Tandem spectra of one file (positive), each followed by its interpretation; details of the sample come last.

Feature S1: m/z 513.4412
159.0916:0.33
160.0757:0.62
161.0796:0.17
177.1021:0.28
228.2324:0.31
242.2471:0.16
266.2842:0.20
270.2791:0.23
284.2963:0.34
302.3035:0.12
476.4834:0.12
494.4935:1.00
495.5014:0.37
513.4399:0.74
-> The ion is C33H57N2O2+. It comes off at 9.5 min.

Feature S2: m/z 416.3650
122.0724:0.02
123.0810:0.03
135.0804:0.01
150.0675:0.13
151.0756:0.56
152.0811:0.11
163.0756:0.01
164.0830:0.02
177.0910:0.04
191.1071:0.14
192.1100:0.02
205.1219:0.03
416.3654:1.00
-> Tentative formulas, best first: C24H51NO2P+, score 0.10. It comes off at 9.4 min.

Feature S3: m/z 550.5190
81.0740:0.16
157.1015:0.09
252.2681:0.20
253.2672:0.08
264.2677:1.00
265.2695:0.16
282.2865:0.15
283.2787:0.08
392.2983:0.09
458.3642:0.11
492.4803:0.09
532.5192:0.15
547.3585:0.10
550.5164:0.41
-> Tentative composition C35H68NO3+. It comes off at 9.4 min.

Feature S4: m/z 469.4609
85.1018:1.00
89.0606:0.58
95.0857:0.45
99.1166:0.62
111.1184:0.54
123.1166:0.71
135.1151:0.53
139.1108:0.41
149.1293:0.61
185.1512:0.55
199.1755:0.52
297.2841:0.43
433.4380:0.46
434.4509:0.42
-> Tentative composition C30H61O3+. A better scan would help confirm this. It comes off at 9.5 min.

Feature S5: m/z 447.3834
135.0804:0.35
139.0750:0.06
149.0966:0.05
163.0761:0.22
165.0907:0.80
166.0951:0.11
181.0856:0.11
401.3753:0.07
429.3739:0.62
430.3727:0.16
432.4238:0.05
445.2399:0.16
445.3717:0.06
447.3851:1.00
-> Ion C29H51O3+, likely [M+H]+ of C29H50O3; structure open. Estimated probability 0.84. It comes off at 9.5 min.
Fragment ions: 447.3851 C29H51O3+ precursor; 429.3739 C29H49O2+; 181.0856 C10H13O3+; 165.0907 C10H13O2+; 163.0761 C10H11O2+; 149.0966 C10H13O+; 139.0750 C8H11O2+; 135.0804 C9H11O+
Candidates for C29H50O3 [M+H]+, with the chance of each: Tocopherylquinone, CC1=C(C)C(=O)C(CCC(C)(O)CCCC(C)CCCC(C)CCCC(C)C)=C(C)C1=O: 0.50; CC1=C(C)C(=O)C2(CCC(C)CCCC(C)CCCC(C)CCCC(C)C)OC2(C)C1=O: 0.06; CC1=C(C)C2=C(CCC(C)(CCCC(C)CCCC(C)CCCC(C)C)O2)C(C)(O)C1=O: 0.06; Cc1c(O)c(C)c2c(c1CO)OC(C)(CCCC(C)CCCC(C)CCCC(C)C)CC2: 0.05; CC1=C(C)C(C)(O)C(=O)C2=C1OC(C)(CCCC(C)CCCC(C)CCCC(C)C)CC2: 0.04; not listed: 0.29

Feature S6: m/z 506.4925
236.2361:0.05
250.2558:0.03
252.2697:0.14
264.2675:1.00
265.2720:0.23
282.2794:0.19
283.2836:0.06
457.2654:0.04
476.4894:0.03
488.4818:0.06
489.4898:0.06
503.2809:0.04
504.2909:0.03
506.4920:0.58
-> The ion is C33H64NO2+. A better scan would help confirm this. It comes off at 9.5 min.

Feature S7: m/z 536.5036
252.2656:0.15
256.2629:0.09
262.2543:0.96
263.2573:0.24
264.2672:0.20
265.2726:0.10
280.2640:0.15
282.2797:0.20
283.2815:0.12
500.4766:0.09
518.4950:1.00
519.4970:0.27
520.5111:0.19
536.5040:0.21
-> Ion C34H66NO3+, likely [M+H]+ of C34H65NO3; structure open. It comes off at 9.5 min.

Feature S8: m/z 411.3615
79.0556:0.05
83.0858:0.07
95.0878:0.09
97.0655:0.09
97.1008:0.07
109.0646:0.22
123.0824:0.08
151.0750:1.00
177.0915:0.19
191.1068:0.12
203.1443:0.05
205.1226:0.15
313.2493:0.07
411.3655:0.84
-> Small ions: 109.0646 C7H9O+, 97.1008 C7H13+, 83.0858 C6H11+. It comes off at 9.4 min.

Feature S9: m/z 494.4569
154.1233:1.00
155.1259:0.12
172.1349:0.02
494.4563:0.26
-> Tentative composition C31H60NO3+. Estimated probability 0.54. It comes off at 9.4 min.
Fragment ions: 494.4563 C31H60NO3+ precursor; 154.1233 C9H16NO+

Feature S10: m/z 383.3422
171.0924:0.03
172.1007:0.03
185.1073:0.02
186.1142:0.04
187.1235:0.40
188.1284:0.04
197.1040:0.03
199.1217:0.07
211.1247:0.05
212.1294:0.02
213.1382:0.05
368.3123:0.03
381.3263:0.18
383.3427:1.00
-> Tentative composition C26H43N2+. A better scan would help confirm this. Estimated probability 0.78. It comes off at 9.6 min.
Fragment ions: 383.3427 C26H43N2+ precursor; 213.1382 C14H17N2+; 187.1235 C12H15N2+; 185.1073 C12H13N2+; 171.0924 C11H11N2+

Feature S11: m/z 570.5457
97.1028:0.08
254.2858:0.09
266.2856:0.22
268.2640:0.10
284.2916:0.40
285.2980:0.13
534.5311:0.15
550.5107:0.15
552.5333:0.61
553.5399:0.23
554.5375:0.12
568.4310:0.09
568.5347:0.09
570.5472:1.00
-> The ion is C35H72NO4+. A better scan would help confirm this. It comes off at 9.5 min.

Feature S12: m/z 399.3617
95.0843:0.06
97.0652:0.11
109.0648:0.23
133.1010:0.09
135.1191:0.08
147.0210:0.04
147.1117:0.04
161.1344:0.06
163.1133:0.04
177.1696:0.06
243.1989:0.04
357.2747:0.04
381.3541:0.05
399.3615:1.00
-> The ion is C28H47O+. It comes off at 9.6 min.

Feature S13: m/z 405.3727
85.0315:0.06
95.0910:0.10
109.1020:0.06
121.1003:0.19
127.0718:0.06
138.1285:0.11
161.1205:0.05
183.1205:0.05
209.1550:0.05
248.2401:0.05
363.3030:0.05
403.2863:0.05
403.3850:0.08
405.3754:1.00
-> The ion is C27H49O2+. A better scan would help confirm this. It comes off at 9.7 min.

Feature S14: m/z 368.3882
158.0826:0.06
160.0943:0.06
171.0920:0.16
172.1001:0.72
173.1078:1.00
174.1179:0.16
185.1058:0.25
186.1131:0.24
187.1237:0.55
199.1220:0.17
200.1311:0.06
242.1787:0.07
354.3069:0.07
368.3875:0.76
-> Tentative composition C24H50NO+. A better scan would help confirm this. Much of the strong signal is not assigned to this ion. It comes off at 9.5 min.

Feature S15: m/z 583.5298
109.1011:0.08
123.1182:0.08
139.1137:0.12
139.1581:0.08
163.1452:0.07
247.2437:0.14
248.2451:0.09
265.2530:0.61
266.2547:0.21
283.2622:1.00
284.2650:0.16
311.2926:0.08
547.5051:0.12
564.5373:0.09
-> The ion is C36H71O5+. A better scan would help confirm this. It comes off at 9.5 min.

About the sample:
Organism: Homo sapiens
Acquired on: maXis impact HD
Run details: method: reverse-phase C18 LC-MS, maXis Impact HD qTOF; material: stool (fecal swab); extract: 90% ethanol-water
Study: American Gut Phase 1 - Metabolomics
